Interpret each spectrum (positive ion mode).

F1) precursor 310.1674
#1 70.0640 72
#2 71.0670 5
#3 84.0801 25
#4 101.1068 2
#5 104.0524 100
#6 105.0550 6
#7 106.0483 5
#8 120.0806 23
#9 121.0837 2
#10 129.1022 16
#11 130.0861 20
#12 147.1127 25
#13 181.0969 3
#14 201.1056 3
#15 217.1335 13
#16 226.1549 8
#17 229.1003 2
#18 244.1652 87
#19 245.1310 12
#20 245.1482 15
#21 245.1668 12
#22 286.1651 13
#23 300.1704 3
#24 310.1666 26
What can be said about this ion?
Unknown. Retention 3.7 min.

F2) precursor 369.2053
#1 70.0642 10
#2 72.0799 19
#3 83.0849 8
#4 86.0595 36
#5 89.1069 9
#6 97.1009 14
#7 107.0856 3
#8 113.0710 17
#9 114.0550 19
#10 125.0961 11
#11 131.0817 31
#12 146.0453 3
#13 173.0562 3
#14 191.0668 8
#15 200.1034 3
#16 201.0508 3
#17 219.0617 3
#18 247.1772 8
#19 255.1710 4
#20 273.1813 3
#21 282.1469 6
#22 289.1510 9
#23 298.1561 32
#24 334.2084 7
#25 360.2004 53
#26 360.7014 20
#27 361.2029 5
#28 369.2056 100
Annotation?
Fragments with one fitting formula: 146.0453 C5H8NO4+, 131.0817 C5H11N2O2+, 125.0961 C8H13O+, 114.0550 C5H8NO2+, 113.0710 C5H9N2O+, 107.0856 C8H11+, 97.1009 C7H13+, 89.1069 C4H13N2+. Retention 3.5 min.

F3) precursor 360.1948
#1 70.0642 63
#2 71.0672 3
#3 72.0801 5 (C4H10N+)
#4 86.0596 7 (C4H8NO+)
#5 86.0956 4
#6 97.1013 4
#7 98.0598 9 (C5H8NO+)
#8 104.0527 26 (C4H10NS+)
#9 114.0552 4
#10 116.0708 5 (C5H10NO2+)
#11 120.0808 5
#12 125.0973 3
#13 131.0818 5 (C5H11N2O2+)
#14 132.1021 2
#15 181.0978 4
#16 183.1495 3
#17 201.1061 10 (C9H17N2OS+ (loss of C7H13NO3))
#18 217.1332 5 (C13H17N2O+ (loss of C3H13NO3S))
#19 229.1012 16 (C10H17N2O2S+ (loss of C6H13NO2))
#20 229.1550 100
#21 230.1580 12
#22 231.1809 3
#23 245.1298 8 (C14H17N2O2+ (loss of C2H13NO2S))
#24 246.1314 2
#25 263.1392 2
#26 290.1604 5
#27 352.2025 5
#28 360.1951 82 (C16H30N3O4S+ (precursor))
Best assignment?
C16H30N3O4S+; most likely C16H29N3O4S as [M+H]+. No structure assigned. Retention 3.5 min.
Possible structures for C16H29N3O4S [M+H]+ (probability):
- Met-Pro-Ile, CCC(C)C(NC(=O)C1CCCN1C(=O)C(N)CCSC)C(=O)O 0.19
- Met-Pro-Leu, CSCCC(N)C(=O)N1CCCC1C(=O)NC(CC(C)C)C(=O)O 0.08
- Met-Ile-Pro, CCC(C)C(NC(=O)C(N)CCSC)C(=O)N1CCCC1C(=O)O 0.07
- Met-Leu-Pro, CSCCC(N)C(=O)NC(CC(C)C)C(=O)N1CCCC1C(=O)O 0.03
- none of these 0.63

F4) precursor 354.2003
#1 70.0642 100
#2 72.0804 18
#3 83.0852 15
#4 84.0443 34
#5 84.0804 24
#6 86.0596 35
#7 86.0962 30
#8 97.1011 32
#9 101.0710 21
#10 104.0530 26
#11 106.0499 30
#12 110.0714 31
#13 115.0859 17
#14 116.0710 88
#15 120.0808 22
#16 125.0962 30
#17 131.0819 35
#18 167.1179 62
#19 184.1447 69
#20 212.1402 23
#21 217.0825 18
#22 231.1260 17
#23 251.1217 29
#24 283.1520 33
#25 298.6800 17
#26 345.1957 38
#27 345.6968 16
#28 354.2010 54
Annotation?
Fragments with one fitting formula: 131.0819 C5H11N2O2+, 125.0962 C8H13O+, 116.0710 C5H10NO2+, 110.0714 C5H8N3+, 106.0499 C3H8NO3+, 101.0710 C4H9N2O+, 97.1011 C7H13+, 86.0962 C5H12N+, 86.0596 C4H8NO+, 84.0804 C5H10N+, 84.0443 C4H6NO+, 83.0852 C6H11+, 72.0804 C4H10N+. Possible markers: 110.0714 (histidine immonium), 86.0962 (leucine or isoleucine immonium), 84.0804 (lysine or pipecolate immonium). Retention 3.6 min.

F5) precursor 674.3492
#1 70.0641 15
#2 130.0503 3
#3 136.0759 2
#4 143.1183 5 (C7H15N2O+)
#5 147.0768 22 (C5H11N2O3+)
#6 171.1133 4 (C8H15N2O2+)
#7 227.1033 7 (C10H15N2O4+)
#8 233.1291 22 (C13H17N2O2+)
#9 234.1321 3
#10 244.1300 100 (C10H18N3O4+)
#11 245.1326 14
#12 261.1237 8 (C14H17N2O3+)
#13 268.1660 4
#14 407.1926 4
#15 504.2446 29
#16 505.2476 8
#17 674.3502 51 (C32H48N7O9+ (precursor))
Best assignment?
Tentatively CC(N)C(=O)NC(C(=O)N1CCCC1C(=O)NC(Cc1ccc(O)cc1)C(=O)N1CCCC1C(=O)NC(CCC(N)=O)C(=O)O)C(C)C or a related isomer (C32H47N7O9, [M+H]+). Retention 3.6 min.
Possible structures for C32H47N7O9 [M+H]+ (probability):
- CC(N)C(=O)NC(C(=O)N1CCCC1C(=O)NC(Cc1ccc(O)cc1)C(=O)N1CCCC1C(=O)NC(CCC(N)=O)C(=O)O)C(C)C 0.51
- none of these 0.49

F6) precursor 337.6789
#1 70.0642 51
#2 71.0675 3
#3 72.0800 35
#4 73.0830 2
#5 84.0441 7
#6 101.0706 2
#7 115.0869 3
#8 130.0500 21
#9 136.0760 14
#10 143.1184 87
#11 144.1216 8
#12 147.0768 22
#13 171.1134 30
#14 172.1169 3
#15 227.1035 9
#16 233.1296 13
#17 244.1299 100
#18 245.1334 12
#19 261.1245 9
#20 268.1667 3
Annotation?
Fragments with one fitting formula: 136.0760 C8H10NO+, 130.0500 C5H8NO3+, 84.0441 C4H6NO+. Retention 3.6 min.

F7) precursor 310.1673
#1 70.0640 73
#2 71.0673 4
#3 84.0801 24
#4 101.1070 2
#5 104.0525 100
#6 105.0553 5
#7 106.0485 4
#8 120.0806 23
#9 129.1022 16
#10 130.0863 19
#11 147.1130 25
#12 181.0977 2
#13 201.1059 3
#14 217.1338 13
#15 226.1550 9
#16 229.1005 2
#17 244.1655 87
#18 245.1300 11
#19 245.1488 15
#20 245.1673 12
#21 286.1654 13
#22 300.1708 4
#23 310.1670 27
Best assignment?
Fragments with one fitting formula: 130.0863 C6H12NO2+. Retention 3.6 min.

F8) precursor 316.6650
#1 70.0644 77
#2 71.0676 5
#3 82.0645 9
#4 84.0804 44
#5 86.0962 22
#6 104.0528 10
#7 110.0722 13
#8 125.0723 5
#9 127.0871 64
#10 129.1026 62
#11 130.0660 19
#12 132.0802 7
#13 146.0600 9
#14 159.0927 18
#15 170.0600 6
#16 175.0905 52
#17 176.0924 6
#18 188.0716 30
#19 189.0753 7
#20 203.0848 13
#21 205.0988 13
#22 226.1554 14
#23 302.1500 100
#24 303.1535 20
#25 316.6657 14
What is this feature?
Fragments with one fitting formula: 86.0962 C5H12N+, 84.0804 C5H10N+. Possible markers: 86.0962 (leucine or isoleucine immonium), 84.0804 (lysine or pipecolate immonium). Retention 3.7 min.

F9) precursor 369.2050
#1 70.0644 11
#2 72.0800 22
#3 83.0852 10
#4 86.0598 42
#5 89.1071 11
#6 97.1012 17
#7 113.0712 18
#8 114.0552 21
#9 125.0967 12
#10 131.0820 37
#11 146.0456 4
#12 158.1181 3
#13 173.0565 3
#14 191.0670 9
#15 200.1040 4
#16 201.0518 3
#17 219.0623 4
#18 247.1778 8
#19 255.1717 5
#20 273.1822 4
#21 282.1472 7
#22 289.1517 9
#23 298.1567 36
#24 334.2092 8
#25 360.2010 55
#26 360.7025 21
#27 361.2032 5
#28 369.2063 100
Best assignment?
Fragments with one fitting formula: 158.1181 C8H16NO2+, 131.0820 C5H11N2O2+, 125.0967 C8H13O+, 114.0552 C5H8NO2+, 113.0712 C5H9N2O+, 97.1012 C7H13+, 89.1071 C4H13N2+, 86.0598 C4H8NO+, 83.0852 C6H11+. Retention 3.6 min.

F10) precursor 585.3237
#1 70.0642 38
#2 84.0439 6 (C4H6NO+)
#3 86.0963 17 (C5H12N+)
#4 101.0712 14 (C4H9N2O+)
#5 102.0545 3 (C4H8NO2+)
#6 115.0872 14 (C5H11N2O+)
#7 129.0667 3 (C5H9N2O2+)
#8 131.1186 10 (C6H15N2O+)
#9 148.0606 10 (C5H10NO4+)
#10 169.1351 9
#11 196.1446 4 (C10H18N3O+)
#12 197.1288 16 (C10H17N2O2+)
#13 198.1254 19
#14 199.1086 15 (C9H15N2O3+)
#15 208.0984 3
#16 214.1560 6 (C10H20N3O2+)
#17 225.1233 5 (C11H17N2O3+)
#18 226.1193 47 (C10H16N3O3+)
#19 227.1043 15 (C11H11N6+)
#20 229.1192 10
#21 242.1523 9
#22 325.1870 5
#23 339.2038 6 (C16H27N4O4+)
#24 344.1821 60 (C15H26N3O6+)
#25 345.1856 11
#26 371.1935 6 (C16H27N4O6+)
#27 486.2567 4 (C21H36N5O8+ (loss of C5H9NO))
#28 585.3233 100 (C26H45N6O9+ (precursor))
Identity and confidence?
Tentatively CC(C)CC(NC(=O)C(CCC(N)=O)NC(=O)C1CCCN1C(=O)C(N)C(C)C)C(=O)NC(CCC(=O)O)C(=O)O or a related isomer (C26H44N6O9, [M+H]+). Likely class: Polypeptides. Retention 3.6 min.
Possible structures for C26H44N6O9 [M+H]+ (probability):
- CC(C)CC(NC(=O)C(CCC(N)=O)NC(=O)C1CCCN1C(=O)C(N)C(C)C)C(=O)NC(CCC(=O)O)C(=O)O 0.14
- none of these 0.86

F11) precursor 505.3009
#1 70.0642 28
#2 84.0799 3
#3 84.9593 5
#4 86.0957 7 (C5H12N+)
#5 110.0699 3
#6 120.0804 3
#7 129.1020 3
#8 136.0758 22 (C8H10NO+)
#9 137.0797 2
#10 183.1497 4
#11 211.1456 3
#12 229.1545 100
#13 230.1584 13
#14 244.1315 3
#15 244.1641 2
#16 245.1308 2
#17 249.0913 4
#18 249.1578 4
#19 267.1040 2
#20 277.1548 3
#21 295.0959 8
#22 313.1068 9
#23 331.1174 3
#24 505.3024 3 (C26H41N4O6+ (precursor))
What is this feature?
Tentatively CCC(C)C(NC(=O)C1CCCN1C(=O)C(NC(=O)C(N)Cc1ccc(O)cc1)C(C)CC)C(=O)O or a related isomer (C26H40N4O6, [M+H]+). Retention 3.7 min.

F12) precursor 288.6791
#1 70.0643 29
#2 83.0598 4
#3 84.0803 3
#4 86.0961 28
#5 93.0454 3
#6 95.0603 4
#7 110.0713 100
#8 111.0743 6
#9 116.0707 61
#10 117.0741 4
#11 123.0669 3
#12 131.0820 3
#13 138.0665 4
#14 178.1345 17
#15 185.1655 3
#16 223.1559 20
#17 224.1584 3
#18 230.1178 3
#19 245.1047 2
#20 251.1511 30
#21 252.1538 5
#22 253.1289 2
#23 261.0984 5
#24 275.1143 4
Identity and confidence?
Fragments with one fitting formula: 86.0961 C5H12N+. Possible markers: 86.0961 (leucine or isoleucine immonium). Retention 3.6 min.

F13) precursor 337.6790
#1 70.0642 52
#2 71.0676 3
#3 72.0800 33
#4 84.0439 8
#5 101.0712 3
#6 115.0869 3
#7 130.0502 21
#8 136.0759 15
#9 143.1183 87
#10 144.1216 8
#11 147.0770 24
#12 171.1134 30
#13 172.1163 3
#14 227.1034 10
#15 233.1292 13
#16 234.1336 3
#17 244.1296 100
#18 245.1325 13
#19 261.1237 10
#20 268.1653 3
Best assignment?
Fragments with one fitting formula: 136.0759 C8H10NO+, 130.0502 C5H8NO3+, 84.0439 C4H6NO+. Retention 3.5 min.

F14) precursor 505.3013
#1 70.0642 22
#2 84.0800 2
#3 84.9591 5
#4 86.0953 7
#5 110.0718 2
#6 129.1022 3
#7 136.0757 20 (C8H10NO+)
#8 183.1493 3
#9 211.1468 3
#10 229.1551 100
#11 230.1582 14
#12 249.0910 4
#13 249.1609 6 (C14H21N2O2+)
#14 267.1022 3
#15 277.1563 3
#16 295.0962 11
#17 313.1070 10
#18 331.1155 3
#19 505.3011 4 (C26H41N4O6+ (precursor))
Best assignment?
Tentatively CCC(C)C(NC(=O)C1CCCN1C(=O)C(NC(=O)C(N)Cc1ccc(O)cc1)C(C)CC)C(=O)O or a related isomer (C26H40N4O6, [M+H]+). Retention 3.7 min.

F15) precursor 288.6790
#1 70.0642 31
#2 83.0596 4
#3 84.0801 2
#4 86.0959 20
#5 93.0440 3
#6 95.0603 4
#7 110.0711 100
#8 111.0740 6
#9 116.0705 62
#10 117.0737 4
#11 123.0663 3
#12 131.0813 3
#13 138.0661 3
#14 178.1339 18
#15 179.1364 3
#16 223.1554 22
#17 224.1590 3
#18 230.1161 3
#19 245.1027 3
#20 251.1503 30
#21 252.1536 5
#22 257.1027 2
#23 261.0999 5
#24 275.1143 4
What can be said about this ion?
Unknown. Retention 3.6 min.

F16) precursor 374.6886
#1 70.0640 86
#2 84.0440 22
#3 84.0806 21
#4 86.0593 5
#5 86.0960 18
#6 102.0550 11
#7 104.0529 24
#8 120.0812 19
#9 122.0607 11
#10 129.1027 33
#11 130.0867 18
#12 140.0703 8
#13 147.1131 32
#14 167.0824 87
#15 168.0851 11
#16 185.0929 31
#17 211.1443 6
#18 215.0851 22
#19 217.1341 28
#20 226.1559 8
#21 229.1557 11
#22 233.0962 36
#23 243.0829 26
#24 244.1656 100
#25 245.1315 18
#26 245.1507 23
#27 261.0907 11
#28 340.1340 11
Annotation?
Fragments with one fitting formula: 167.0824 C8H11N2O2+, 147.1131 C6H15N2O2+, 130.0867 C6H12NO2+, 129.1027 C6H13N2O+, 122.0607 C7H8NO+, 102.0550 C4H8NO2+, 86.0960 C5H12N+, 84.0806 C5H10N+, 84.0440 C4H6NO+. Possible markers: 86.0960 (leucine or isoleucine immonium), 84.0806 (lysine or pipecolate immonium), 84.0440 (glutamate or glutamine fragment). Retention 3.7 min.

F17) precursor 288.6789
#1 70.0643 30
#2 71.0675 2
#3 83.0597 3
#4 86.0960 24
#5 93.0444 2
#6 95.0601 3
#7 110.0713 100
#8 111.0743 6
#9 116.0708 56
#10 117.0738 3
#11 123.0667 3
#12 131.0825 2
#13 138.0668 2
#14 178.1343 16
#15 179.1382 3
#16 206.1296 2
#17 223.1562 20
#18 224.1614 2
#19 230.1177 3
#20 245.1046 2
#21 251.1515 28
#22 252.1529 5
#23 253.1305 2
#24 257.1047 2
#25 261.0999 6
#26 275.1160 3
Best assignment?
Fragments with one fitting formula: 86.0960 C5H12N+. Possible markers: 86.0960 (leucine or isoleucine immonium). Retention 3.6 min.

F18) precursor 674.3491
#1 70.0641 14
#2 130.0500 3
#3 136.0761 2
#4 143.1183 4 (C7H15N2O+)
#5 147.0766 22 (C5H11N2O3+)
#6 171.1135 4 (C8H15N2O2+)
#7 227.1029 7 (C10H15N2O4+)
#8 233.1289 21 (C13H17N2O2+)
#9 234.1323 3
#10 244.1299 100 (C10H18N3O4+)
#11 245.1326 13
#12 261.1237 8 (C14H17N2O3+)
#13 268.1660 3
#14 407.1928 4
#15 504.2447 29 (C24H34N5O7+ (loss of C8H14N2O2))
#16 505.2480 8
#17 674.3499 50 (C32H48N7O9+ (precursor))
Best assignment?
Tentatively CC(N)C(=O)NC(C(=O)N1CCCC1C(=O)NC(Cc1ccc(O)cc1)C(=O)N1CCCC1C(=O)NC(CCC(N)=O)C(=O)O)C(C)C or a related isomer (C32H47N7O9, [M+H]+). Retention 3.6 min.
Possible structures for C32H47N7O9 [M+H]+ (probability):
- CC(N)C(=O)NC(C(=O)N1CCCC1C(=O)NC(Cc1ccc(O)cc1)C(=O)N1CCCC1C(=O)NC(CCC(N)=O)C(=O)O)C(C)C 0.51
- none of these 0.49

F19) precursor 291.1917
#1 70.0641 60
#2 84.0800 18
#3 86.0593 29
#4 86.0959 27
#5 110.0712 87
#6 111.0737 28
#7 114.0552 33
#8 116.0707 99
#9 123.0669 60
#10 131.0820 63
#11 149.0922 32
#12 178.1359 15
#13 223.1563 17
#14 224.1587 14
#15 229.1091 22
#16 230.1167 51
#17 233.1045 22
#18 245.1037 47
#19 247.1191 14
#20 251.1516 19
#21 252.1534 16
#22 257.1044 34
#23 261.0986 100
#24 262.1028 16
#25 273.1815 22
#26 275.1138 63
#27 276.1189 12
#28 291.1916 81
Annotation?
Composition C13H27N2O5+; not identified further. A better scan would help confirm this. Retention 3.7 min.

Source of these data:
Source: Burkholderia
Acquired on: impact
Preparation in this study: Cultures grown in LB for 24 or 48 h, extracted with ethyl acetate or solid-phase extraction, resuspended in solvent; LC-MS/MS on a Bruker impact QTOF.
Time: 48 h
Strain: Burkholderia dolosa AU1058
Extract: solid-phase extraction
Medium: LB
Project: Burkholderia trimethoprim LB
Accession: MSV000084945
